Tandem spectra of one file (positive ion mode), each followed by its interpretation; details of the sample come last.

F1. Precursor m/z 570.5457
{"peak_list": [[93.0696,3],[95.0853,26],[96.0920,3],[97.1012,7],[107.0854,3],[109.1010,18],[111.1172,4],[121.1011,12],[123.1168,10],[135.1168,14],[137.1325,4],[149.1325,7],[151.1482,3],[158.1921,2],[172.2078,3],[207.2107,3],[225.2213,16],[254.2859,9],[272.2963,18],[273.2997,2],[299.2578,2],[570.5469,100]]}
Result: By mass alone: 151.1482 C11H19+, 149.1325 C11H17+, 137.1325 C10H17+, 135.1168 C10H15+, 123.1168 C9H15+, 121.1011 C9H13+, 111.1172 C8H15+, 109.1010 C8H13+, 107.0854 C8H11+, 97.1012 C7H13+, 95.0853 C7H11+, 93.0696 C7H9+. Eluted at 1363 s.

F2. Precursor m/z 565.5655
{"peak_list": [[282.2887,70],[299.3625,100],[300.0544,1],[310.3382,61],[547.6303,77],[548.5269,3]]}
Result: Best ion formula, uncertain: C36H73N2O2+. A better scan would help confirm this. Much of the strong signal is not assigned to this ion. Eluted at 1372 s.

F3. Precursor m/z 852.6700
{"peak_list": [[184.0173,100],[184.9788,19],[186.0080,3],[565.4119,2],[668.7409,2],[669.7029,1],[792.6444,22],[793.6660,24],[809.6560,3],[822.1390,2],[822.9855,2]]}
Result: Best ion formula, uncertain: C50H93NO7P+. The selected precursor is its M+2 isotope peak. Eluted at 1378 s.

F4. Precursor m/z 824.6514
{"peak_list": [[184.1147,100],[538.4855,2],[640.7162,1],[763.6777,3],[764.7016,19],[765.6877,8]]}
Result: Best ion formula, uncertain: C48H91NO7P+. Much of the strong signal is not assigned to this ion. Eluted at 1379 s.

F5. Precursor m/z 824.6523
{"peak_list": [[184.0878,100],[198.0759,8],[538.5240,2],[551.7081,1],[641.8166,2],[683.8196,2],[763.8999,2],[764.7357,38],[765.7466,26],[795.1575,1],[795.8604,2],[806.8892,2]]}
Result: Best ion formula, uncertain: C48H91NO7P+. A better scan would help confirm this. Eluted at 1388 s.
Peak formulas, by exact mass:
m/z 198.0759 C9H12NO4+

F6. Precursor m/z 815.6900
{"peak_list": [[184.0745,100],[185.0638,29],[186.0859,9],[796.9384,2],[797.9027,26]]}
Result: Best ion formula, uncertain: C47H94N2O6P+. The selected precursor is its M+2 isotope peak. Eluted at 1403 s.

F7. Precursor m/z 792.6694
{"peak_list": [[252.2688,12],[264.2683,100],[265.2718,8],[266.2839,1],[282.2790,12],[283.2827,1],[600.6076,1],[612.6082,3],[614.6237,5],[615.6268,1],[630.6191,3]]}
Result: Probably HexCer 42:2;O2, C48H91NO8, as [M+H-H2O]+. Eluted at 1410 s.
Peak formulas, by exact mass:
m/z 252.2688 C17H34N+
m/z 264.2683 C18H34N+
m/z 282.2790 C18H36NO+
m/z 614.6237 C42H80NO+

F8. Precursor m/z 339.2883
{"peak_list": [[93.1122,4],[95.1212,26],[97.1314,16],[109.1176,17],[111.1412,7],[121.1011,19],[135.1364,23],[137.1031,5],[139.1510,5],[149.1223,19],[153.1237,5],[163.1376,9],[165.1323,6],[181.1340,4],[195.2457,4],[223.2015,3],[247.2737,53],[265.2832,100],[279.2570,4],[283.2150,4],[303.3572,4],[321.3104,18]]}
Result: Ion formula C21H39O3+; adduct and structure open. A better scan would help confirm this. Eluted at 1411 s.

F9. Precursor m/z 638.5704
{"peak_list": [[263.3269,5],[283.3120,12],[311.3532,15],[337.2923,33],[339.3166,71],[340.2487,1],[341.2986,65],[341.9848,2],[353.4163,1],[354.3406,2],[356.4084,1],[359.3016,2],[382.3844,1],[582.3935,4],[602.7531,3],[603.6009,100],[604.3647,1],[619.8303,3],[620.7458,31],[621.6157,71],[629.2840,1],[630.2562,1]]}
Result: Best ion formula, uncertain: C39H76NO5+. Much of the strong signal is not assigned to this ion. Eluted at 1414 s.

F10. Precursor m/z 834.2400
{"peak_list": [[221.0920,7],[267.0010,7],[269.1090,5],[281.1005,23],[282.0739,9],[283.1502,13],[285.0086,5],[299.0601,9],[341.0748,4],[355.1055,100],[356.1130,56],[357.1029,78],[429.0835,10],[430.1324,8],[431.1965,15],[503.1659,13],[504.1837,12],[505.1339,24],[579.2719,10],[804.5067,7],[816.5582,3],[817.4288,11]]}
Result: Likely siloxane background ion. A better scan would help confirm this. Eluted at 1415 s.

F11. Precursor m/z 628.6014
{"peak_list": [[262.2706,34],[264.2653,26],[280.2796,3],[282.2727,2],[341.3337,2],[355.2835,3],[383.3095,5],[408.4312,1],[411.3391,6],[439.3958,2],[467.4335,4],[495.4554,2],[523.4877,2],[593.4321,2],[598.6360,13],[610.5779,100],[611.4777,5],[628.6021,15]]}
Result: Ion formula C42H78NO2+; adduct and structure open. A better scan would help confirm this. Much of the strong signal is not assigned to this ion. Eluted at 1424 s.

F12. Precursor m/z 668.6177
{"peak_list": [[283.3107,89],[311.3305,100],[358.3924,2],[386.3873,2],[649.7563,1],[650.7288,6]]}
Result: Best ion formula, uncertain: C41H82NO5+. Eluted at 1431 s.
Peak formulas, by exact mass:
m/z 311.3305 C21H43O+

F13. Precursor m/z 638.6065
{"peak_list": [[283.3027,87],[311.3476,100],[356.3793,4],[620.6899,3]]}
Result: Best ion formula, uncertain: C40H80NO4+. Much of the strong signal is not assigned to this ion. Eluted at 1432 s.

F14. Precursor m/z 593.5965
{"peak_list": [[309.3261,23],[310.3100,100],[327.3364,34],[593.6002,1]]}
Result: Likely CCCCCCCCCCCCCCCCCC(=O)NCCNC(=O)CCCCCCCCCCCCCCCCC or a close isomer (C38H76N2O2, [M+H]+). Class: Fatty Acyls. Eluted at 1439 s.
Peak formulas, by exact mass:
m/z 309.3261 C20H41N2+
m/z 310.3100 C20H40NO+
m/z 327.3364 C20H43N2O+
m/z 593.6002 C38H77N2O2+ precursor
Chance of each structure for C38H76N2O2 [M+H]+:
CCCCCCCCCCCCCCCCCC(=O)NCCNC(=O)CCCCCCCCCCCCCCCCC: 0.75
not listed: 0.25

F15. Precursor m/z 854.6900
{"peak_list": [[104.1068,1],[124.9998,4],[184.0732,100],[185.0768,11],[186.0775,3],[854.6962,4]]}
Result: Probably PC O-42:4, C50H94NO7P, as [M+H]+. The selected precursor is its M+2 isotope peak. Eluted at 1440 s.

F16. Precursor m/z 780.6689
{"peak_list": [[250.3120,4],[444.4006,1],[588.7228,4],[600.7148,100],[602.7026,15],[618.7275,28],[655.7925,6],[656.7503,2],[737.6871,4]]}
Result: Ion formula C47H90NO7+; adduct and structure open. A better scan would help confirm this. Much of the strong signal is not assigned to this ion. Eluted at 1443 s.

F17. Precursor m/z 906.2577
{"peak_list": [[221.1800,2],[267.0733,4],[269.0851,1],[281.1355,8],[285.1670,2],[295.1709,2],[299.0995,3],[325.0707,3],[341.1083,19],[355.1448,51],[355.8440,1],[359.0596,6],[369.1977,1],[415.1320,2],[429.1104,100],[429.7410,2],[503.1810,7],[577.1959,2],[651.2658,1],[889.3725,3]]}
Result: Likely siloxane background ion. A better scan would help confirm this. Eluted at 1449 s.

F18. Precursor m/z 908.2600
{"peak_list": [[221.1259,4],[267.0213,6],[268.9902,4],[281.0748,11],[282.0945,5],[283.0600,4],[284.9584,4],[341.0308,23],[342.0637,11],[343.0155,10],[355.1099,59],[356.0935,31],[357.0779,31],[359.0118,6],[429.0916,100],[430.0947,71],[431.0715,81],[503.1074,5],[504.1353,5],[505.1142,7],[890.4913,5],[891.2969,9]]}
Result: Likely siloxane background ion. A better scan would help confirm this. Eluted at 1450 s.

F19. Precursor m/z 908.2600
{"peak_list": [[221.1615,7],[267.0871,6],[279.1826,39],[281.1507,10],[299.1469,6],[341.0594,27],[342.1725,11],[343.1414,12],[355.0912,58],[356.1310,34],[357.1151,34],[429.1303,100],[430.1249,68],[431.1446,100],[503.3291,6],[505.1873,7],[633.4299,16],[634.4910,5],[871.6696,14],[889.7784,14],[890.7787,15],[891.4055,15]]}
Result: Likely siloxane background ion. A better scan would help confirm this. Eluted at 1458 s.

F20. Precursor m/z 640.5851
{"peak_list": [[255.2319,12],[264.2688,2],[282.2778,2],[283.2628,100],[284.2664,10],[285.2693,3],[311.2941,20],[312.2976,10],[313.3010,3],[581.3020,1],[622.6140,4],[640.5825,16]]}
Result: Best ion formula, uncertain: C39H78NO5+. Eluted at 1461 s.
Peak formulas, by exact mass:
m/z 255.2319 C16H31O2+
m/z 283.2628 C18H35O2+
m/z 311.2941 C20H39O2+
m/z 640.5825 C39H78NO5+ precursor

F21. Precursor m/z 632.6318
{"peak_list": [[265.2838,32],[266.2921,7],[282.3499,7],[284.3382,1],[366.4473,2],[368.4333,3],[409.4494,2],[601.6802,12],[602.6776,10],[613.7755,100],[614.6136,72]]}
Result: Ion formula C42H82NO2+; adduct and structure open. A better scan would help confirm this. Much of the strong signal is not assigned to this ion. Eluted at 1467 s.

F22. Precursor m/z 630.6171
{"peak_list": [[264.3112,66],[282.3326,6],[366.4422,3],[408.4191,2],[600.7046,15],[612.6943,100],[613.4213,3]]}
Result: Ion formula C42H80NO2+; adduct and structure open. A better scan would help confirm this. Much of the strong signal is not assigned to this ion. Eluted at 1469 s.

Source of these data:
MS platform: LTQ Velos ETD
Preparation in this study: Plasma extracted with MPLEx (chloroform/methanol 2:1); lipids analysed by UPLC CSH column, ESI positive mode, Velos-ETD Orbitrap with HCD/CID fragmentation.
Method: LC-MS/MS lipidomics, positive mode
Run type: pooled QC
Title: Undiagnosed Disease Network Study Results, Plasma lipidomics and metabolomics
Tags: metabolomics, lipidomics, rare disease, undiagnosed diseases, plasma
